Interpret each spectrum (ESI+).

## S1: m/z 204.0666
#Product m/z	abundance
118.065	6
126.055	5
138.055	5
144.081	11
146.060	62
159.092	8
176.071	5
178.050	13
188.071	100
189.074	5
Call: Best ion formula, uncertain: C11H10NO3+. The call may need more than this one scan. Elutes at 81 s.

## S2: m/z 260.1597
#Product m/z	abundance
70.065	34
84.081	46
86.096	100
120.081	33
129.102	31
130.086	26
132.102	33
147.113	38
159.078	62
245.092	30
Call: Best ion formula, uncertain: C11H22N3O4+. Elutes at 87 s.
Peak assignments: m/z 70.065 C4H8N+; m/z 84.081 C5H10N+; m/z 86.096 C5H12N+; m/z 120.081 C8H10N+; m/z 129.102 C6H13N2O+; m/z 130.086 C6H12NO2+; m/z 132.102 C6H14NO2+; m/z 147.113 C6H15N2O2+; m/z 159.078 C9H9N3+•

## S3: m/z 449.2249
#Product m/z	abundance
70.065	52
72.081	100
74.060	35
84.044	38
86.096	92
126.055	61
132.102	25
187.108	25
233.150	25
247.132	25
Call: Best ion formula, uncertain: C18H33N4O9+. Elutes at 85 s.
Peak assignments: m/z 70.065 C4H8N+; m/z 72.081 C4H10N+; m/z 74.060 C3H8NO+; m/z 84.044 C4H6NO+; m/z 86.096 C5H12N+; m/z 126.055 C6H8NO2+; m/z 132.102 C6H14NO2+; m/z 187.108 C8H15N2O3+; m/z 233.150 C10H21N2O4+; m/z 247.132 C15H19O3+

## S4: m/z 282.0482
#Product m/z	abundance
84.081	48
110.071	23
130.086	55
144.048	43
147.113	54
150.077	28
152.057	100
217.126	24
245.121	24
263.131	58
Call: Unassigned. Elutes at 22 s.

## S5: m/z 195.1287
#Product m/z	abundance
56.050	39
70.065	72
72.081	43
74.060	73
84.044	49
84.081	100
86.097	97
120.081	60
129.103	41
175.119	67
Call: Small ions: 86.097 C5H12N+, 74.060 C3H8NO+, 72.081 C4H10N+. Commonly read as 86.097 (leucine or isoleucine immonium), though other structures fit. Elutes at 57 s.

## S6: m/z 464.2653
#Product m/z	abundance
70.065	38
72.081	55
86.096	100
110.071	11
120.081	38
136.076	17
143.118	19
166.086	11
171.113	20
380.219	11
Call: Small ions: 120.081 C8H10N+, 86.096 C5H12N+, 72.081 C4H10N+, 70.065 C4H8N+. Commonly read as 120.081 (phenylalanine immonium), 86.096 (leucine or isoleucine immonium), 70.065 (proline immonium), though other structures fit. Elutes at 140 s.

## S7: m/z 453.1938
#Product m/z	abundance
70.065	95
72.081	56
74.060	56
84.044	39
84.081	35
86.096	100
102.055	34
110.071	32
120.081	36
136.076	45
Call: Likely formula C18H30N4O8 ([M+Na]+, ion C18H30N4NaO8+). Another ion of the same compound would help confirm this. Elutes at 107 s.
Peak assignments: m/z 70.065 C4H8N+; m/z 72.081 C4H10N+; m/z 74.060 C3H8NO+; m/z 84.044 C4H6NO+; m/z 84.081 C5H10N+; m/z 86.096 C5H12N+; m/z 102.055 C4H8NO2+; m/z 110.071 C5H8N3+; m/z 120.081 C8H10N+; m/z 136.076 C8H10NO+

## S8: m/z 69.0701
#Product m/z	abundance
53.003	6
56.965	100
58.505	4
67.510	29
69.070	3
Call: Best ion formula, uncertain: C5H9+. Another ion of the same compound would help confirm this. Much of the strong signal is not assigned to this ion. Elutes at 27 s.

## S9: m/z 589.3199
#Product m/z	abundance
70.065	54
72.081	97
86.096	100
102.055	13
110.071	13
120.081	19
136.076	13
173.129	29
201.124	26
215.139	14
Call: Small ions: 120.081 C8H10N+, 102.055 C4H8NO2+, 86.096 C5H12N+, 72.081 C4H10N+, 70.065 C4H8N+. Commonly read as 120.081 (phenylalanine immonium), 86.096 (leucine or isoleucine immonium), 70.065 (proline immonium), though other structures fit. Elutes at 148 s.

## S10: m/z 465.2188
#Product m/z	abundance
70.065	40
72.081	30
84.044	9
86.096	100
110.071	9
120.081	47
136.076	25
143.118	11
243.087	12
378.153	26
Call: Small ions: 120.081 C8H10N+, 86.096 C5H12N+, 84.044 C4H6NO+, 72.081 C4H10N+, 70.065 C4H8N+. Commonly read as 120.081 (phenylalanine immonium), 86.096 (leucine or isoleucine immonium), 70.065 (proline immonium), though other structures fit. Elutes at 156 s.

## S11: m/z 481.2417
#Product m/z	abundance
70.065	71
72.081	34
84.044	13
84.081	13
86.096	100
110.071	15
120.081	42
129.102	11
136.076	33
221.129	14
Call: Small ions: 120.081 C8H10N+, 86.096 C5H12N+, 84.081 C5H10N+, 84.044 C4H6NO+, 72.081 C4H10N+, 70.065 C4H8N+. Commonly read as 120.081 (phenylalanine immonium), 86.096 (leucine or isoleucine immonium), 70.065 (proline immonium), though other structures fit. Elutes at 156 s.

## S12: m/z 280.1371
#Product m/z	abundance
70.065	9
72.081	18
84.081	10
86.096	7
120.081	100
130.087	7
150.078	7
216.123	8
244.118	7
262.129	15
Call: Likely formula C14H18N2O4 ([M+H]+, ion C14H19N2O4+). Likely class: Carboxylic acids and derivatives. The selected precursor is its M+1 isotope peak. Elutes at 33 s.

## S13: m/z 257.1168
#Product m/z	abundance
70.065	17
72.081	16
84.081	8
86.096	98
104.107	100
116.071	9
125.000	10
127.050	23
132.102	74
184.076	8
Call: Small ions: 104.107 C5H14NO+, 86.096 C5H12N+, 84.081 C5H10N+, 72.081 C4H10N+, 70.065 C4H8N+. Commonly read as 104.107 (choline), 86.096 (leucine or isoleucine immonium), 70.065 (proline immonium), though other structures fit. Elutes at 29 s.

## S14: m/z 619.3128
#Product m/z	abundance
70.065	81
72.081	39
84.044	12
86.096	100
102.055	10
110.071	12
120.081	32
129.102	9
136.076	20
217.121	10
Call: Best ion formula, uncertain: C29H43N6O9+. This scan alone may not settle the call. Elutes at 156 s.
Peak assignments: m/z 70.065 C4H8N+; m/z 72.081 C4H10N+; m/z 84.044 C4H6NO+; m/z 86.096 C5H12N+; m/z 102.055 C4H8NO2+; m/z 110.071 C5H8N3+; m/z 120.081 C8H10N+; m/z 129.102 C6H13N2O+; m/z 136.076 C8H10NO+

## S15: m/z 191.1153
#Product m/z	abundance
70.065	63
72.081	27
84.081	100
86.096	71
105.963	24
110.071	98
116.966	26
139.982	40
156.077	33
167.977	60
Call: Small ions: 86.096 C5H12N+, 84.081 C5H10N+, 72.081 C4H10N+, 70.065 C4H8N+. Commonly read as 86.096 (leucine or isoleucine immonium), 84.081 (lysine or pipecolate immonium), 70.065 (proline immonium), though other structures fit. Elutes at 77 s.

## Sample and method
Source: Mus musculus
MS platform: Q-Exactive
Preparation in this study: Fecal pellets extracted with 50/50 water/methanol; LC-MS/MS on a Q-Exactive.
Medium: high-fat diet
Extract: 50/50 water/methanol
Treatment: room air control
Dose: 6 weeks
Material: feces
Setting: On counter
Time: collection 11
Latitude and longitude as deposited: 32.84 N, 117.26 W
Genotype: LDLR knockout
Cage: 8
Dataset: Mouse Fecal Metabolites
Tags: Mouse, Fecal, Feces
MassIVE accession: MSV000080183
